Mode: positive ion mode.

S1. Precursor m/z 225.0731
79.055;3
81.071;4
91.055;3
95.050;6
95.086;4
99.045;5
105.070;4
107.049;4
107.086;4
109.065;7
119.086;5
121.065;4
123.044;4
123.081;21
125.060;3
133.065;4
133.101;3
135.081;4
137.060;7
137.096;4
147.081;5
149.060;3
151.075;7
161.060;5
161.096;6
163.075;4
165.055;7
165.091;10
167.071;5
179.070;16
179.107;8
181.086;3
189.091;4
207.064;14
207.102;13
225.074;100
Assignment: Likely formula C9H14O5 ([M+Na]+, ion C9H14NaO5+). tR 0.9 min.
Peak formulas, by exact mass: 225.074 = precursor | 207.064 = C9H12NaO4+ (H2O lost) | 167.071 = C9H11O3+ (H3NaO2 lost) | 165.055 = C9H9O3+ (H5NaO2 lost) | 151.075 = C9H11O2+ (H3NaO3 lost) | 149.060 = C9H9O2+ (H5NaO3 lost) | 137.060 = C8H9O2+ (CH5NaO3 lost) | 133.065 = C9H9O+ (H5NaO4 lost) | 125.060 = C7H9O2+ (C2H5NaO3 lost) | 123.044 = C7H7O2+ (C2H7NaO3 lost) | 121.065 = C8H9O+ (CH5NaO4 lost) | 109.065 = C7H9O+ (C2H5NaO4 lost) | 107.086 = C8H11+ (CH3NaO5 lost) | 107.049 = C7H7O+ (C2H7NaO4 lost) | 105.070 = C8H9+ (CH5NaO5 lost) | 99.045 = C5H7O2+ (C4H7NaO3 lost) | 95.086 = C7H11+ (C2H3NaO5 lost) | 95.050 = C6H7O+ (C3H7NaO4 lost) | 91.055 = C7H7+ (C2H7NaO5 lost) | 81.071 = C6H9+ (C3H5NaO5 lost) | 79.055 = C6H7+ (C3H7NaO5 lost)

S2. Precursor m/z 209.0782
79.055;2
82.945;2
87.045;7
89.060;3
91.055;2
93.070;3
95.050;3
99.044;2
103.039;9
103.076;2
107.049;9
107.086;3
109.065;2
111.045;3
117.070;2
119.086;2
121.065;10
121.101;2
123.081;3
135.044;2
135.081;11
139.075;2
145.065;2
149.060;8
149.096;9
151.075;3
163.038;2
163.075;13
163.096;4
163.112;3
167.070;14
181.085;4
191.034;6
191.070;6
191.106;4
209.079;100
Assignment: Ion formula probably C9H14NaO4+. The call may need more than this one scan. tR 0.8 min.
Peak formulas, by exact mass: 209.079 = precursor | 167.070 = C9H11O3+ (H3NaO lost) | 151.075 = C9H11O2+ (H3NaO2 lost) | 149.060 = C9H9O2+ (H5NaO2 lost) | 139.075 = C8H11O2+ (CH3NaO2 lost) | 135.044 = C8H7O2+ (CH7NaO2 lost) | 121.065 = C8H9O+ (CH5NaO3 lost) | 117.070 = C9H9+ (H5NaO4 lost) | 111.045 = C6H7O2+ (C3H7NaO2 lost) | 109.065 = C7H9O+ (C2H5NaO3 lost) | 107.086 = C8H11+ (CH3NaO4 lost) | 107.049 = C7H7O+ (C2H7NaO3 lost) | 103.076 = C5H11O2+ (C4H3NaO2 lost) | 103.039 = C4H7O3+ (C5H7NaO lost) | 99.044 = C5H7O2+ (C4H7NaO2 lost) | 95.050 = C6H7O+ (C3H7NaO3 lost) | 93.070 = C7H9+ (C2H5NaO4 lost) | 91.055 = C7H7+ (C2H7NaO4 lost) | 89.060 = C4H9O2+ (C5H5NaO2 lost) | 87.045 = C4H7O2+ (C5H7NaO2 lost) | 79.055 = C6H7+ (C3H7NaO4 lost)

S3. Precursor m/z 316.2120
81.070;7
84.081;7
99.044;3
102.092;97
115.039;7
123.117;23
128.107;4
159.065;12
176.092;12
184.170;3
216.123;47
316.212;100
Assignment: Tentatively COC(=O)CCC(=O)OCCN1C(C)(C)CC(O)CC1(C)C (C16H29NO5, [M+H]+). Likely class: Fatty Acyls. tR 0.7 min.
Possible structures for C16H29NO5 [M+H]+ (probability): COC(=O)CCC(=O)OCCN1C(C)(C)CC(O)CC1(C)C (0.62) | C=C(CC(=O)OC)OOCCN1C(C)(C)CC(O)CC1(C)C (0.07) | COC(=O)CCC(=O)OCCN1C(C)(C)CCC(O)C1(C)C (0.05) | none of these (0.26)
Peak formulas, by exact mass: 316.212 = precursor | 216.123 = C10H18NO4+ (C6H12O lost) | 176.092 = C7H14NO4+ (C9H16O lost) | 159.065 = C7H11O4+ (C9H19NO lost) | 128.107 = C7H14NO+ (C9H16O4 lost) | 123.117 = C9H15+ (C7H15NO5 lost) | 115.039 = C5H7O3+ | 102.092 = C5H12NO+ | 84.081 = C5H10N+ | 81.070 = C6H9+

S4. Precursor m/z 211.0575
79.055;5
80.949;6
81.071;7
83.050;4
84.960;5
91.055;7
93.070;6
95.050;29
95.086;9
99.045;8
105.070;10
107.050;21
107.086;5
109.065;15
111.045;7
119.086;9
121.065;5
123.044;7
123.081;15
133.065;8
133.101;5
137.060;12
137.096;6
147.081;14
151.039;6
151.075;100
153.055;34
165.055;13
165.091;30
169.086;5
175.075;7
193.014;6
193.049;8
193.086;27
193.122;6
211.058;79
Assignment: Fragments with one fitting formula: 111.045 C6H7O2+, 109.065 C7H9O+, 99.045 C5H7O2+, 95.050 C6H7O+, 81.071 C6H9+. tR 0.9 min.

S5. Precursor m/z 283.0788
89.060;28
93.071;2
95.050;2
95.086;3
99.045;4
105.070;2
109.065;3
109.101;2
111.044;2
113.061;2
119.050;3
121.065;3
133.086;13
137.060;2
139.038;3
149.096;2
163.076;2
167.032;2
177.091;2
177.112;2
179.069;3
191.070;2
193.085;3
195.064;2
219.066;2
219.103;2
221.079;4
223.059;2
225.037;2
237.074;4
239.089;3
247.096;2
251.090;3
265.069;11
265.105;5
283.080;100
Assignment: Likely formula C11H16O7 ([M+Na]+, ion C11H16NaO7+). tR 0.9 min.
Peak formulas, by exact mass: 283.080 = precursor | 265.069 = C11H14NaO6+ (H2O lost) | 239.089 = C10H16NaO5+ (CO2 lost) | 237.074 = C10H14NaO5+ (CH2O2 lost) | 225.037 = C8H10NaO6+ (C3H6O lost) | 223.059 = C9H12NaO5+ (C2H4O2 lost) | 221.079 = C10H14NaO4+ (CH2O3 lost) | 195.064 = C8H12NaO4+ (C3H4O3 lost) | 193.085 = C9H14NaO3+ (C2H2O4 lost) | 191.070 = C11H11O3+ (H5NaO4 lost) | 179.069 = C8H12NaO3+ (C3H4O4 lost) | 167.032 = C6H8NaO4+ (C5H8O3 lost) | 163.076 = C10H11O2+ (CH5NaO5 lost) | 139.038 = C5H8NaO3+ (C6H8O4 lost) | 137.060 = C8H9O2+ (C3H7NaO5 lost) | 133.086 = C6H13O3+ (C5H3NaO4 lost) | 121.065 = C8H9O+ (C3H7NaO6 lost) | 119.050 = C8H7O+ (C3H9NaO6 lost) | 113.061 = C6H9O2+ (C5H7NaO5 lost) | 111.044 = C6H7O2+ (C5H9NaO5 lost) | 109.101 = C8H13+ (C3H3NaO7 lost) | 109.065 = C7H9O+ (C4H7NaO6 lost) | 105.070 = C8H9+ (C3H7NaO7 lost) | 99.045 = C5H7O2+ (C6H9NaO5 lost) | 95.086 = C7H11+ (C4H5NaO7 lost) | 95.050 = C6H7O+ (C5H9NaO6 lost) | 93.071 = C7H9+ (C4H7NaO7 lost) | 89.060 = C4H9O2+ (C7H7NaO5 lost)

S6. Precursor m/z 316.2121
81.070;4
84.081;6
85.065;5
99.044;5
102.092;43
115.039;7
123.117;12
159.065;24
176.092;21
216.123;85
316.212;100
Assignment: Tentatively COC(=O)CCC(=O)OCCN1C(C)(C)CC(O)CC1(C)C or a related isomer (C16H29NO5, [M+H]+). tR 0.6 min.
Possible structures for C16H29NO5 [M+H]+ (probability): COC(=O)CCC(=O)OCCN1C(C)(C)CC(O)CC1(C)C (0.38) | C=C(CC(=O)OC)OOCCN1C(C)(C)CC(O)CC1(C)C (0.06) | COC(=O)CCC(=O)OCCN1C(C)(C)CCC(O)C1(C)C (0.03) | none of these (0.53)
Peak formulas, by exact mass: 316.212 = precursor | 216.123 = C10H18NO4+ (C6H12O lost) | 176.092 = C7H14NO4+ (C9H16O lost) | 159.065 = C7H11O4+ (C9H19NO lost) | 123.117 = C9H15+ (C7H15NO5 lost) | 115.039 = C5H7O3+ | 102.092 = C5H12NO+ | 99.044 = C5H7O2+ | 85.065 = C5H9O+ | 84.081 = C5H10N+ | 81.070 = C6H9+

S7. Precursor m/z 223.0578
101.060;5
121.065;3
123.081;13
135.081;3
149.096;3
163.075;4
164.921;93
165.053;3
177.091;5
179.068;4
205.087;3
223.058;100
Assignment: Ion formula probably C9H12NaO5+. tR 0.7 min.

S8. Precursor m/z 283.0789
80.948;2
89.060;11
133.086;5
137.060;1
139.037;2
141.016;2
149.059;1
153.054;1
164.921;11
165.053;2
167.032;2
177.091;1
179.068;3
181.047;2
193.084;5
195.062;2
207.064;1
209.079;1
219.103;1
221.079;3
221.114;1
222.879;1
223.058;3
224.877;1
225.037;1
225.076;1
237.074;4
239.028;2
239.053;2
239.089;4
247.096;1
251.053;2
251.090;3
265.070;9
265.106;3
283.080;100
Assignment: Likely formula C11H16O7 ([M+Na]+, ion C11H16NaO7+). tR 0.7 min.
Possible structures for C11H16O7 [M+Na]+ (probability): COC1(C)CCC2(O)C(=O)OC3C(O)COC32O1 (0.10) | none of these (0.90)
Peak formulas, by exact mass: 283.080 = precursor | 265.070 = C11H14NaO6+ (H2O lost) | 251.053 = C10H12NaO6+ (CH4O lost) | 239.089 = C10H16NaO5+ (CO2 lost) | 239.053 = C9H12NaO6+ (C2H4O lost) | 237.074 = C10H14NaO5+ (CH2O2 lost) | 225.076 = C11H13O5+ (H3NaO2 lost) | 225.037 = C8H10NaO6+ (C3H6O lost) | 223.058 = C9H12NaO5+ (C2H4O2 lost) | 221.079 = C10H14NaO4+ (CH2O3 lost) | 209.079 = C9H14NaO4+ (C2H2O3 lost) | 207.064 = C9H12NaO4+ (C2H4O3 lost) | 193.084 = C9H14NaO3+ (C2H2O4 lost) | 181.047 = C7H10NaO4+ (C4H6O3 lost) | 179.068 = C8H12NaO3+ (C3H4O4 lost) | 167.032 = C6H8NaO4+ (C5H8O3 lost) | 165.053 = C7H10NaO3+ (C4H6O4 lost) | 149.059 = C9H9O2+ (C2H7NaO5 lost) | 141.016 = C4H6NaO4+ (C7H10O3 lost) | 139.037 = C5H8NaO3+ (C6H8O4 lost) | 137.060 = C8H9O2+ (C3H7NaO5 lost) | 133.086 = C6H13O3+ (C5H3NaO4 lost) | 89.060 = C4H9O2+ (C7H7NaO5 lost)

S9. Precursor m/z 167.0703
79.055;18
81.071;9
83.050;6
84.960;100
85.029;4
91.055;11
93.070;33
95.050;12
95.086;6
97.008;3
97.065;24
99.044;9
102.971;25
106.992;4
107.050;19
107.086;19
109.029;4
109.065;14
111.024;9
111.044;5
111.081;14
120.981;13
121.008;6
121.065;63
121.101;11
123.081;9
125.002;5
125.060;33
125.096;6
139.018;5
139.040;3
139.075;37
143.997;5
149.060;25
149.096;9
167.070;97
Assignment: Composition C9H11O3+; not identified further. tR 0.8 min.
Peak formulas, by exact mass: 167.070 = precursor | 149.060 = C9H9O2+ (H2O lost) | 139.075 = C8H11O2+ (CO lost) | 125.060 = C7H9O2+ (C2H2O lost) | 121.065 = C8H9O+ (CH2O2 lost) | 111.081 = C7H11O+ (C2O2 lost) | 111.044 = C6H7O2+ (C3H4O lost) | 109.065 = C7H9O+ (C2H2O2 lost) | 107.050 = C7H7O+ (C2H4O2 lost) | 99.044 = C5H7O2+ (C4H4O lost) | 97.065 = C6H9O+ (C3H2O2 lost) | 95.086 = C7H11+ (C2O3 lost) | 95.050 = C6H7O+ (C3H4O2 lost) | 93.070 = C7H9+ (C2H2O3 lost) | 91.055 = C7H7+ (C2H4O3 lost) | 83.050 = C5H7O+ (C4H4O2 lost) | 81.071 = C6H9+ (C3H2O3 lost) | 79.055 = C6H7+ (C3H4O3 lost)

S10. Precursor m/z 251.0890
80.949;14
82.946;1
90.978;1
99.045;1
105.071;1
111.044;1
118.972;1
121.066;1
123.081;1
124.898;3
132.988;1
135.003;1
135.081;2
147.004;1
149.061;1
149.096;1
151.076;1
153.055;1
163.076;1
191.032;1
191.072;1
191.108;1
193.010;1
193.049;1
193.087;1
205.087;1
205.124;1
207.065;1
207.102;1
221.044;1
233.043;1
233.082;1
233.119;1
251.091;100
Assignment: Ion formula probably C11H16NaO5+. Possibly formed in the source. tR 0.7 min.

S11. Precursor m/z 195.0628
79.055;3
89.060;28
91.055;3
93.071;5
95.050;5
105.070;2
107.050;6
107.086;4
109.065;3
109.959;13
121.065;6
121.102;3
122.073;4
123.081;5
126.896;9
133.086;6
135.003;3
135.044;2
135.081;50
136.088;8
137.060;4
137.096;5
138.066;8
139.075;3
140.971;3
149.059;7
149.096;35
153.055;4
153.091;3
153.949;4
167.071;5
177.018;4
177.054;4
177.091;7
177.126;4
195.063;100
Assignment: Ion formula probably C8H12NaO4+. tR 0.7 min.

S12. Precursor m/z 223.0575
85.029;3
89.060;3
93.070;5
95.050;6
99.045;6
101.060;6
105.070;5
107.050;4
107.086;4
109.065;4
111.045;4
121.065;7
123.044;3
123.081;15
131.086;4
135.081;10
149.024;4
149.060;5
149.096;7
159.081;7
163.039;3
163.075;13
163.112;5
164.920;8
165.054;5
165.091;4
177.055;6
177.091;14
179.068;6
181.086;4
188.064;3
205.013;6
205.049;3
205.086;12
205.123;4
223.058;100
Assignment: Likely formula C9H12O5 ([M+Na]+, ion C9H12NaO5+). tR 0.8 min.
Peak formulas, by exact mass: 223.058 = precursor | 179.068 = C8H12NaO3+ (CO2 lost) | 165.054 = C7H10NaO3+ (C2H2O2 lost) | 149.060 = C9H9O2+ (H3NaO3 lost) | 149.024 = C8H5O3+ (CH7NaO2 lost) | 123.044 = C7H7O2+ (C2H5NaO3 lost) | 121.065 = C8H9O+ (CH3NaO4 lost) | 111.045 = C6H7O2+ (C3H5NaO3 lost) | 109.065 = C7H9O+ (C2H3NaO4 lost) | 107.050 = C7H7O+ (C2H5NaO4 lost) | 105.070 = C8H9+ (CH3NaO5 lost) | 101.060 = C5H9O2+ (C4H3NaO3 lost) | 99.045 = C5H7O2+ (C4H5NaO3 lost) | 95.050 = C6H7O+ (C3H5NaO4 lost) | 93.070 = C7H9+ (C2H3NaO5 lost) | 89.060 = C4H9O2+ (C5H3NaO3 lost) | 85.029 = C4H5O2+ (C5H7NaO3 lost)

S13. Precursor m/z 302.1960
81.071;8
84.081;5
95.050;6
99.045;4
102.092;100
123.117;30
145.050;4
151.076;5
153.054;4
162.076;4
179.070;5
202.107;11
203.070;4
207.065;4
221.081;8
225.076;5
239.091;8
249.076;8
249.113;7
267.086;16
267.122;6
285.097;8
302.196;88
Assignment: Likely formula C15H27NO5 ([M+H]+, ion C15H28NO5+). This scan alone may not settle the call. tR 0.8 min.
Possible structures for C15H27NO5 [M+H]+ (probability): CC1(C)CC(O)CC(C)(C)N1CCOC(=O)CCC(=O)O (0.30) | CC1(C)CC(OC(=O)CCC(=O)O)CC(C)(C)N1CCO (0.27) | none of these (0.43)
Peak formulas, by exact mass: 302.196 = precursor | 202.107 = C9H16NO4+ (C6H12O lost) | 162.076 = C6H12NO4+ (C9H16O lost) | 151.076 = C9H11O2+ (C6H17NO3 lost) | 123.117 = C9H15+ (C6H13NO5 lost) | 102.092 = C5H12NO+ | 99.045 = C5H7O2+ | 95.050 = C6H7O+ | 84.081 = C5H10N+ | 81.071 = C6H9+

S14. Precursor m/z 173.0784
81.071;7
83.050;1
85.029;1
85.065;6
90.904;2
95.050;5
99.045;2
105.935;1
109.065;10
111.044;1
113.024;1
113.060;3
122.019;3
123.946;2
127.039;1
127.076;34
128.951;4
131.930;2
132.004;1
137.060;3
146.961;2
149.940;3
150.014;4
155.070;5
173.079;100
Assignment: Ion formula probably C6H14NaO4+. This scan alone may not settle the call. tR 0.8 min.

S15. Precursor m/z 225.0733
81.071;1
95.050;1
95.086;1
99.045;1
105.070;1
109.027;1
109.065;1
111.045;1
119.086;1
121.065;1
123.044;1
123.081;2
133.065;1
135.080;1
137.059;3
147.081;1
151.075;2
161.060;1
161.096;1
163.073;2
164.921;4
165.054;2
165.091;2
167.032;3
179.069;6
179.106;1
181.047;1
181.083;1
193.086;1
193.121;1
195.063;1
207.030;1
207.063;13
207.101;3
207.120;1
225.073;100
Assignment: Likely formula C9H14O5 ([M+Na]+, ion C9H14NaO5+). tR 0.7 min.
Peak formulas, by exact mass: 225.073 = precursor | 207.063 = C9H12NaO4+ (H2O lost) | 195.063 = C8H12NaO4+ (CH2O lost) | 181.083 = C8H14NaO3+ (CO2 lost) | 181.047 = C7H10NaO4+ (C2H4O lost) | 179.069 = C8H12NaO3+ (CH2O2 lost) | 167.032 = C6H8NaO4+ (C3H6O lost) | 165.054 = C9H9O3+ (H5NaO2 lost) | 163.073 = C8H12NaO2+ (CH2O3 lost) | 151.075 = C9H11O2+ (H3NaO3 lost) | 137.059 = C6H10NaO2+ (C3H4O3 lost) | 133.065 = C9H9O+ (H5NaO4 lost) | 123.044 = C7H7O2+ (C2H7NaO3 lost) | 121.065 = C8H9O+ (CH5NaO4 lost) | 111.045 = C6H7O2+ (C3H7NaO3 lost) | 109.065 = C7H9O+ (C2H5NaO4 lost) | 109.027 = C4H6NaO2+ (C5H8O3 lost) | 105.070 = C8H9+ (CH5NaO5 lost) | 99.045 = C5H7O2+ (C4H7NaO3 lost) | 95.086 = C7H11+ (C2H3NaO5 lost) | 95.050 = C6H7O+ (C3H7NaO4 lost) | 81.071 = C6H9+ (C3H5NaO5 lost)

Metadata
Source given for the study: Lingulodinium
Acquired on: Q Exactive
Material: sea spray aerosol (PPL extracted)
Setting: coastal pier, red tide bloom
Method: positive mode
Dataset: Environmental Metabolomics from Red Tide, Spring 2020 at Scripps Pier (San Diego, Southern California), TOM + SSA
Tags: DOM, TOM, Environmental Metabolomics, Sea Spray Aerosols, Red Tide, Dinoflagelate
